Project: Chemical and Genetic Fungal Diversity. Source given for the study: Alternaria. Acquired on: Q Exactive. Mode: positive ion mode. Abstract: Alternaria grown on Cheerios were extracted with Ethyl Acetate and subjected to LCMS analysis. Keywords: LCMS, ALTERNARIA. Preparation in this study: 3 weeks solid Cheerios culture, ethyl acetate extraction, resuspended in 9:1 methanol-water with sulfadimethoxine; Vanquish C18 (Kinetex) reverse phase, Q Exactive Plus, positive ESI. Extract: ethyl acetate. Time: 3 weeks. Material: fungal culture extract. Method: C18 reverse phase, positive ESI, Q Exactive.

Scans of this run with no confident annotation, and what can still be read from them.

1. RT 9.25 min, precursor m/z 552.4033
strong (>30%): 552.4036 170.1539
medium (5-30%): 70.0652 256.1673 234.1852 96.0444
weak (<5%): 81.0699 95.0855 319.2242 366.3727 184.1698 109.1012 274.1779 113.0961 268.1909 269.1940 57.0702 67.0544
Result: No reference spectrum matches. Candidate ion formulas, none certain: C28H59NO7P+ (89% of fragment height); C35H54NO4+ (85% of fragment height). By mass alone: 170.1539 C10H20NO+, 96.0444 C5H6NO+, 70.0652 C4H8N+.

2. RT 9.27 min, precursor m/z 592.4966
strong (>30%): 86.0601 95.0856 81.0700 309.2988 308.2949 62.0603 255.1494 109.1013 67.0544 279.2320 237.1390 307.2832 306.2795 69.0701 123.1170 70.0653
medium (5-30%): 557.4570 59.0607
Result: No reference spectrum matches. No confident formula. By mass alone: 95.0856 C7H11+, 86.0601 C4H8NO+, 81.0700 C6H9+.

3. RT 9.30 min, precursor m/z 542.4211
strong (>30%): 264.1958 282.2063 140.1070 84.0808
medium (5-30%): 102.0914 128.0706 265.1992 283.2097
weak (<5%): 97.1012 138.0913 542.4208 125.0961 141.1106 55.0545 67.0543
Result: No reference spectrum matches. Candidate ion formulas, none certain: C34H56NO4+ (88% of fragment height). By mass alone: 140.1070 C8H14NO+, 102.0914 C5H12NO+, 84.0808 C5H10N+.

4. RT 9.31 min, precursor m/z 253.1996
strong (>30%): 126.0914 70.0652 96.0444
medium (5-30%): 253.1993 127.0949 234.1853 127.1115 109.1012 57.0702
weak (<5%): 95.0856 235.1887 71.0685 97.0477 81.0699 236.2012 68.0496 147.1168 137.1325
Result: Ion formula C15H26NO2+; adduct and structure open. The selected precursor is its M+1 isotope peak.

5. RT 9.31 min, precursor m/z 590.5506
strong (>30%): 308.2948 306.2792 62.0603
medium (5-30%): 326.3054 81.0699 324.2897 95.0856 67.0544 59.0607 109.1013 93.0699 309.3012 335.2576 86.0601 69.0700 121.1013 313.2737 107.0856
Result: Ion C38H72NO3+, likely [M+H]+ of C38H71NO3; structure open.

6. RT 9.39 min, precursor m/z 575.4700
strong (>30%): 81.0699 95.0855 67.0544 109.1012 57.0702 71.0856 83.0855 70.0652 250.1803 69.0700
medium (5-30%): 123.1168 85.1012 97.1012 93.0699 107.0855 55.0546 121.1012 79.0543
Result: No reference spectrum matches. Candidate ion formulas, none certain: C35H64N2O2P+ (100% of fragment height). By mass alone: 95.0855 C7H11+, 81.0699 C6H9+, 67.0544 C5H7+.

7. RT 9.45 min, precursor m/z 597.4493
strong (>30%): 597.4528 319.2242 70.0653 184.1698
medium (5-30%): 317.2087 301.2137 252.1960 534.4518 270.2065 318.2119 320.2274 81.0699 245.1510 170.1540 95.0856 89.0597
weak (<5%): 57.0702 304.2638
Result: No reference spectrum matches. No confident formula. By mass alone: 170.1540 C10H20NO+, 81.0699 C6H9+, 70.0653 C4H8N+.

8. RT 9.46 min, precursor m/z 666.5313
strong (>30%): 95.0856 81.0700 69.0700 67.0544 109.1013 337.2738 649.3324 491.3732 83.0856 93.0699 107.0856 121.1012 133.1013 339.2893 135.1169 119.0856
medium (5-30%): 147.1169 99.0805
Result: Best ion formula, uncertain: C39H72NO7+. This ion alone may not settle the call.

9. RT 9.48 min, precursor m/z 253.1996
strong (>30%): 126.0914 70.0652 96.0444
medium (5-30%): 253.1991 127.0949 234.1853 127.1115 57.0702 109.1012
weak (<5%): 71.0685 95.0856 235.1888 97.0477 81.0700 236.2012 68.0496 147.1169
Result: Ion formula C15H26NO2+; adduct and structure open. The selected precursor is its M+1 isotope peak.

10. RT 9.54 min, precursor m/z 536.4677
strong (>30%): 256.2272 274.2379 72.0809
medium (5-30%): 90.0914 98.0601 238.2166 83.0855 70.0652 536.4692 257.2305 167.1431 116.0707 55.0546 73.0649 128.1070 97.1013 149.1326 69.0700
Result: Main product ions: 274.2379 C15H32NO3+, 256.2272 C15H30NO2+. Ion C33H62NO4+, likely [M+H]+ of C33H61NO4; structure open. Class: Fatty Acyls.

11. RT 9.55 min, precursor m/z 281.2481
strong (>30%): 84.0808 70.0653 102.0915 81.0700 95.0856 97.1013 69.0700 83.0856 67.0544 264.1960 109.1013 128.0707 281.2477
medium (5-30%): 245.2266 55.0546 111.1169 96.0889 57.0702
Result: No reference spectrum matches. No confident formula. Neutral losses: 2 H2O to 245.2266. By mass alone: 95.0856 C7H11+, 81.0700 C6H9+, 70.0653 C4H8N+.

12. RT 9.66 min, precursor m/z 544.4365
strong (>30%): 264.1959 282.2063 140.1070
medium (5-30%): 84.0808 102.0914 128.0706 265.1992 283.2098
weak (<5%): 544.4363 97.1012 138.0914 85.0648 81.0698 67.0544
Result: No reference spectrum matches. Candidate ion formulas, none certain: C34H58NO4+ (89% of fragment height). By mass alone: 140.1070 C8H14NO+, 102.0914 C5H12NO+, 84.0808 C5H10N+.

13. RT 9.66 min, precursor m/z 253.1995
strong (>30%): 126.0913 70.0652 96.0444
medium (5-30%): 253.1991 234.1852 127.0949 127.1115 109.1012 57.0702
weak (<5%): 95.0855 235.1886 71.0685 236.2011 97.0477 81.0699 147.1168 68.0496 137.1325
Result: Ion formula C15H26NO2+; adduct and structure open. The selected precursor is its M+1 isotope peak.

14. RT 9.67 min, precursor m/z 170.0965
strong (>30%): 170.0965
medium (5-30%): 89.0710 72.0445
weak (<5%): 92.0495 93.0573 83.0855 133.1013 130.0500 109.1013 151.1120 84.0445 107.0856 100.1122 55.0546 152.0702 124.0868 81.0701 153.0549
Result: Ion formula C12H12N+; adduct and structure open.

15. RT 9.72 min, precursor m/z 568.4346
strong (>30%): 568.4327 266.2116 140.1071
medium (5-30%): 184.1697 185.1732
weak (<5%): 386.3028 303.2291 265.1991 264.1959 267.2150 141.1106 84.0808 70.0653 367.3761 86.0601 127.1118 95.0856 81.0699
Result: Ion C34H59NNaO4+, likely [M+Na]+ of C34H59NO4; structure open. This ion alone may not settle the call.

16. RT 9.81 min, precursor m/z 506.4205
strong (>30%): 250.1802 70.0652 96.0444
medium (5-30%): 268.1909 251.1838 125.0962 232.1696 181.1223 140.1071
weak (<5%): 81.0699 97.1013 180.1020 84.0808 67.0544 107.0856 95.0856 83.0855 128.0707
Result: Fragments: 268.1909 C15H26NO3+, 250.1802 C15H24NO2+, 232.1696 C15H22NO+, 125.0962 C8H13O+, 96.0444 C5H6NO+, 70.0652 C4H8N+. Best ion formula, uncertain: C31H56NO4+.

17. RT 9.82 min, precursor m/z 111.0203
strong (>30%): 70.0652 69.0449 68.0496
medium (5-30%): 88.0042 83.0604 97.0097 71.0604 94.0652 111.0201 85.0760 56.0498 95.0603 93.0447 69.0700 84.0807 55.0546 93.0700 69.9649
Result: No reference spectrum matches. No confident formula.

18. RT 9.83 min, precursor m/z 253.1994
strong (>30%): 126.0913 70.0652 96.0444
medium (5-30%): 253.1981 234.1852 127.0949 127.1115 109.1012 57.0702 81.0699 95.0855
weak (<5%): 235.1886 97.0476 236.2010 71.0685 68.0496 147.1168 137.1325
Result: Ion formula C15H26NO2+; adduct and structure open. The selected precursor is its M+1 isotope peak.

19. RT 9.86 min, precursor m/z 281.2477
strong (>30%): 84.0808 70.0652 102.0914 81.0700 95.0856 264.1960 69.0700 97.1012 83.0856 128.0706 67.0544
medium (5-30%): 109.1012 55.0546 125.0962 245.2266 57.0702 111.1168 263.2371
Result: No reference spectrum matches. No confident formula. Neutral losses: H2O to 263.2371, 2 H2O to 245.2266. By mass alone: 95.0856 C7H11+, 81.0700 C6H9+, 70.0652 C4H8N+.

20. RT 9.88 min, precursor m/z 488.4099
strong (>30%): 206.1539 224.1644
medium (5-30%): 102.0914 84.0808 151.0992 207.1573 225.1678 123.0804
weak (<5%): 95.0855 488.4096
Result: Best ion formula, uncertain: C31H54NO3+. This scan alone may not settle the call.

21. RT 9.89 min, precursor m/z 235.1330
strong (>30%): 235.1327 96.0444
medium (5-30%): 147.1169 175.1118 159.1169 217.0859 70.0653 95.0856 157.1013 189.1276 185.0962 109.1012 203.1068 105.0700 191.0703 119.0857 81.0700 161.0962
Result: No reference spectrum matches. No confident formula. Neutral losses: CH4O to 203.1068, CH2O2 to 189.1276, C2H4O2 to 175.1118. By mass alone: 159.1169 C12H15+, 147.1169 C11H15+, 70.0653 C4H8N+.

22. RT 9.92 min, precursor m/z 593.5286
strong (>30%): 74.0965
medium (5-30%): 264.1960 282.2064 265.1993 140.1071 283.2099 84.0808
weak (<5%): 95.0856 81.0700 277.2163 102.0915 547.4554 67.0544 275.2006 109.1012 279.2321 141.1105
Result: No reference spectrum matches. No confident formula. By mass alone: 140.1071 C8H14NO+, 84.0808 C5H10N+, 74.0965 C4H12N+.

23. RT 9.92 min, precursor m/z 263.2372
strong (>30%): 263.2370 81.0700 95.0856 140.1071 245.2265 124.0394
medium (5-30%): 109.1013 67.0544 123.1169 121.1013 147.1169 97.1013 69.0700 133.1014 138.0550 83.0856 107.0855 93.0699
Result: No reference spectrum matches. No confident formula. Neutral losses: H2O to 245.2265. By mass alone: 109.1013 C8H13+, 95.0856 C7H11+, 81.0700 C6H9+.

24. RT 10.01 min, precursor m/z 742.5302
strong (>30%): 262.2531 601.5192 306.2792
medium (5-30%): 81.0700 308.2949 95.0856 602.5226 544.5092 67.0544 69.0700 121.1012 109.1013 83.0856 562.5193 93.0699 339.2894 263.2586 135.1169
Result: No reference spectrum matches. No confident formula. By mass alone: 95.0856 C7H11+, 81.0700 C6H9+, 67.0544 C5H7+.

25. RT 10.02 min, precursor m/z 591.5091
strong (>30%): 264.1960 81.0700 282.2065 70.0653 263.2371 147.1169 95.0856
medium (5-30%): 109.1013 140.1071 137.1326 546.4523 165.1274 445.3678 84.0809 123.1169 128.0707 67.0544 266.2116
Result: Best ion formula, uncertain: C36H67N2O4+. This scan alone may not settle the call.
